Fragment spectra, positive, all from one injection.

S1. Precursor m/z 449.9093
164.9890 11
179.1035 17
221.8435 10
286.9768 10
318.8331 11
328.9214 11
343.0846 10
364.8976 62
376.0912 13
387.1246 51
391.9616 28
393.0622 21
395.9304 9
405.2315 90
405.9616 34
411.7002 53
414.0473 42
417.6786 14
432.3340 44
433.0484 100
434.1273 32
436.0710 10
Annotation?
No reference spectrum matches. No confident formula. Elutes at 2.2 min.

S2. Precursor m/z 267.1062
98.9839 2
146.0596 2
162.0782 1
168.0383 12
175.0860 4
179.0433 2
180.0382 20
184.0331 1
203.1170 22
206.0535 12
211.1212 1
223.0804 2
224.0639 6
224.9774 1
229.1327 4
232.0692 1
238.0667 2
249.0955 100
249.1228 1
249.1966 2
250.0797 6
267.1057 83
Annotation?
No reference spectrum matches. Tentative formulas, best first: C9H16N4NaO4+ 0.30. Neutral losses: H2O to 249.0955. Elutes at 4.5 min.

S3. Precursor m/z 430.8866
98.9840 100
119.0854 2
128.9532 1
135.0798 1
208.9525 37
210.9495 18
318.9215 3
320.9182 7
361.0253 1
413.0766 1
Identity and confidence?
Likely inorganic or metal-containing ion. Confidence 0.80. Elutes at 5.0 min.

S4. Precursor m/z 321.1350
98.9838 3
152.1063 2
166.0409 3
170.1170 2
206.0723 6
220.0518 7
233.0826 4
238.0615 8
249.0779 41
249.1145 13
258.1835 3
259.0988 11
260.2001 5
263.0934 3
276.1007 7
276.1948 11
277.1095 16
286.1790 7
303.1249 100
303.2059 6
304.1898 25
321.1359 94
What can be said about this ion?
Tentative composition C17H22ClN2O2+. Confidence 0.53. Elutes at 5.3 min.
Peaks: 321.1359 precursor | 303.1249 C17H20ClN2O+ | 277.1095 C15H18ClN2O+ | 259.0988 C15H16ClN2+ | 249.1145 C14H18ClN2+ | 249.0779 C13H14ClN2O+ | 238.0615 C12H13ClNO2+ | 220.0518 C12H11ClNO+ | 206.0723 C12H13ClN+

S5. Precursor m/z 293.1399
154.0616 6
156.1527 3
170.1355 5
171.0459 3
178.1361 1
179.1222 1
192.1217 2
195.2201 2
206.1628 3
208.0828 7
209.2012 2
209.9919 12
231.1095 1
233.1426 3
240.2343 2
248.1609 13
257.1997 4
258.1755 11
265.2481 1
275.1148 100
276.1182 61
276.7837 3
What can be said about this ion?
Composition C16H22ClN2O+; not identified further. This scan alone may not settle the call. Much of the strong signal is not assigned to this ion. Elutes at 6.1 min.

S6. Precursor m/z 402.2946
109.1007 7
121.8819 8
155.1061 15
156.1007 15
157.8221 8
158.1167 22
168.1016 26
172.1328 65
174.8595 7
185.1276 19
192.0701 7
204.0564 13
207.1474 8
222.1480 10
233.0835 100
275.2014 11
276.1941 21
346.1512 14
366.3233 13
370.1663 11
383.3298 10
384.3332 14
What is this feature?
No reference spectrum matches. No confident formula. By mass alone: 172.1328 C9H18NO2+, 155.1061 C9H15O2+, 109.1007 C8H13+. Elutes at 6.3 min.

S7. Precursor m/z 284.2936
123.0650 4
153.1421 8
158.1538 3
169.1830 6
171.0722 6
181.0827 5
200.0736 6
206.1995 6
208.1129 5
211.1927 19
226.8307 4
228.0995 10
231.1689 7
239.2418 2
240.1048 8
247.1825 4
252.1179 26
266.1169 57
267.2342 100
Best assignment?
Tentative composition C18H38NO+. Elutes at 9.2 min.

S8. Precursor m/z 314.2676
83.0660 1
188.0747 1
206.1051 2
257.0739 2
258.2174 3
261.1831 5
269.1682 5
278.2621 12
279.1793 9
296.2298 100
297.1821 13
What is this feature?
Tentative composition C18H36NO3+. Much of the strong signal is not assigned to this ion. Elutes at 9.9 min.

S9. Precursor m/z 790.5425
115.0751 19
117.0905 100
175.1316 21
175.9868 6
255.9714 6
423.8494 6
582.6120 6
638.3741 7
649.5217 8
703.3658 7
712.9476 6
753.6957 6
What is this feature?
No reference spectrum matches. No confident formula. By mass alone: 117.0905 C6H13O2+, 115.0751 C6H11O2+. Elutes at 11.5 min.

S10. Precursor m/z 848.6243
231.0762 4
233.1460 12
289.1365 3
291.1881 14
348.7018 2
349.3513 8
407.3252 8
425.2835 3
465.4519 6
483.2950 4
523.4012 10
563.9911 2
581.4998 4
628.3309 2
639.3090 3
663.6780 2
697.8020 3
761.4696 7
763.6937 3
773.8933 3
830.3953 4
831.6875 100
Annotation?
Composition C42H90NO15+; not identified further. This scan alone may not settle the call. Much of the strong signal is not assigned to this ion. Elutes at 12.8 min.

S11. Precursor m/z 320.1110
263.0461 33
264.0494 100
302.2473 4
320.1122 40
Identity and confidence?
Tentative composition C16H16FN2O4+. What was isolated is the M+1 isotope of that ion. Elutes at 13.5 min.

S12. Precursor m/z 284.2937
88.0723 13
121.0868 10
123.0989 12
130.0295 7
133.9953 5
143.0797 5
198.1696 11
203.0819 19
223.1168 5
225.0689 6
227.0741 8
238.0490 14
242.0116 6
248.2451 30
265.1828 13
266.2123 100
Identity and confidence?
Tentative composition C18H38NO+. Elutes at 18.4 min.

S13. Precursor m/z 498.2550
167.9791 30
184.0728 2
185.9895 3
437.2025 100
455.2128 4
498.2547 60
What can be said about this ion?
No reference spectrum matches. Tentative formulas, best first: C25H37N3NaO6+ 0.14. Elutes at 19.0 min.

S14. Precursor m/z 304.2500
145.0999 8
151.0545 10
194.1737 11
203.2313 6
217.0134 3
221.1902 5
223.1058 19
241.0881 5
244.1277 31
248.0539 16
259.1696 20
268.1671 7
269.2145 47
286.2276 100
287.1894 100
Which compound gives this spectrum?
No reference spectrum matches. No confident formula. Neutral losses: H2O + NH3 to 269.2145. Elutes at 21.9 min.

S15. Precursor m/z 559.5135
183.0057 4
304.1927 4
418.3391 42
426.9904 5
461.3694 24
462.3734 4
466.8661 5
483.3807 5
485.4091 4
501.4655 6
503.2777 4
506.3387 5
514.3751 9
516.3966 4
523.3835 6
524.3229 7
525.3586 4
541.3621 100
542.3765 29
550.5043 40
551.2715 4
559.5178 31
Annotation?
Tentative composition C34H68N2NaO2+. Another ion of the same compound would help confirm this. Much of the strong signal is not assigned to this ion. Elutes at 23.4 min.

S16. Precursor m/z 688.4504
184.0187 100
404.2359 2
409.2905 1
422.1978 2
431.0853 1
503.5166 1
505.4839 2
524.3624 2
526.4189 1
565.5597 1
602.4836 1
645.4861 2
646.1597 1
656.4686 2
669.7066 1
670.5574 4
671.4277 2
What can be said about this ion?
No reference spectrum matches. Tentative formulas, best first: C35H66N3O8S+ 0.12. Elutes at 24.9 min.

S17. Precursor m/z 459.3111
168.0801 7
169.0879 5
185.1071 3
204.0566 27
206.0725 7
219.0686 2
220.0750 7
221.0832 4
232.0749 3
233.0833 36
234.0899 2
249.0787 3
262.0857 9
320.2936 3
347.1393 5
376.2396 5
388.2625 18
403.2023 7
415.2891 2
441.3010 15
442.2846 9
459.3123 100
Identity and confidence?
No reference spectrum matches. Tentative formulas, best first: C28H44ClN2O+ 0.34. Neutral losses: NH3 to 442.2846, H2O to 441.3010. Elutes at 27.0 min.

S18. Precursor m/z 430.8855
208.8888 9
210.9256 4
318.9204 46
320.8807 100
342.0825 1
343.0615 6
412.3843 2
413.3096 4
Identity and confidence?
Likely inorganic or metal-containing ion. Confidence 0.80. Elutes at 29.2 min.

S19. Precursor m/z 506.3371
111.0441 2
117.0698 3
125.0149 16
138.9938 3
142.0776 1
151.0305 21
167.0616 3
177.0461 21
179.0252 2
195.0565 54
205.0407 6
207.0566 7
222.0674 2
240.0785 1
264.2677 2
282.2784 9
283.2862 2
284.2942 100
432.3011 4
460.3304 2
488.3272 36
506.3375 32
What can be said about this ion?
Tentative composition C30H49ClNO3+. Confidence 0.69. Elutes at 32.3 min.
Peaks: 506.3375 precursor | 488.3272 C30H47ClNO2+ | 432.3011 C27H43ClNO+ | 284.2942 C18H38NO+ | 282.2784 C18H36NO+ | 207.0566 C12H12ClO+ | 205.0407 C12H10ClO+ | 195.0565 C11H12ClO+ | 177.0461 C11H10Cl+ | 151.0305 C9H8Cl+ | 125.0149 C7H6Cl+

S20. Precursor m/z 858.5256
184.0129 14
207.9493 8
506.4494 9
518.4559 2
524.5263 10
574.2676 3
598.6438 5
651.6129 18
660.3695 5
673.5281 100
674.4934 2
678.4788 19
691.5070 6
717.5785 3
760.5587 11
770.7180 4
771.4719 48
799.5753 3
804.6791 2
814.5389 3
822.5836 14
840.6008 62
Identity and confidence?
Composition C46H78NNaO10P+; not identified further. This scan alone may not settle the call. Elutes at 34.1 min.

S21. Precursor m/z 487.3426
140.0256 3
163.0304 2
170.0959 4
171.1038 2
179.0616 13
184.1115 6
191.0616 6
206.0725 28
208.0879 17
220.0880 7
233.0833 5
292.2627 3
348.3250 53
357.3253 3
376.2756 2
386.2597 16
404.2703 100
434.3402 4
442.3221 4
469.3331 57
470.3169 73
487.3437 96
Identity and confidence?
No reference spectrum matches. Tentative formulas, best first: C30H48ClN2O+ 0.53. The first would be C30H47ClN2O as [M+H]+. Under C30H48ClN2O+: main product ions: 470.3169 C30H45ClNO+, 469.3331 C30H46ClN2+, 442.3221 C29H45ClN+, 404.2703 C25H39ClNO+, 386.2597 C25H37ClN+, 348.3250 C23H42NO+, 233.0833 C13H14ClN2+, 220.0880 C13H15ClN+, 208.0879 C12H15ClN+, 206.0725 C12H13ClN+, 191.0616 C12H12Cl+, 184.1115 C13H14N+, 179.0616 C11H12Cl+, 170.0959 C12H12N+. Neutral losses: NH3 to 470.3169, H2O to 469.3331. Elutes at 34.6 min.

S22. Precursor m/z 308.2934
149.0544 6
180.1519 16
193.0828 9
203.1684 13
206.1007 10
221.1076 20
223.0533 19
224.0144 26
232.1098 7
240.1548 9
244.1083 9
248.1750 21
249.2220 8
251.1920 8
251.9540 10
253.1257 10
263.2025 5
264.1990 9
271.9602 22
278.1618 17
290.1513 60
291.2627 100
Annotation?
Tentative composition C20H38NO+. Elutes at 34.7 min.

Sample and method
Species: Mus musculus
Mass spectrometer: LTQ Orbitrap Velos
Study design: Lipidomics of C57BL/6J mouse cortex after infection with wild-type West Nile virus, an E218A mutant, or mock inoculation with PBS. Samples were collected at 1, 2, 4 and 6 days after infection with 5 mice per group.
Extract: MPLEx chloroform/methanol, lipid phase
Treatment: West Nile virus E218A mutant
Method: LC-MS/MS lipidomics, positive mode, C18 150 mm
Time: 1 days
Material: brain cortex
Strain: C57BL/6J
Data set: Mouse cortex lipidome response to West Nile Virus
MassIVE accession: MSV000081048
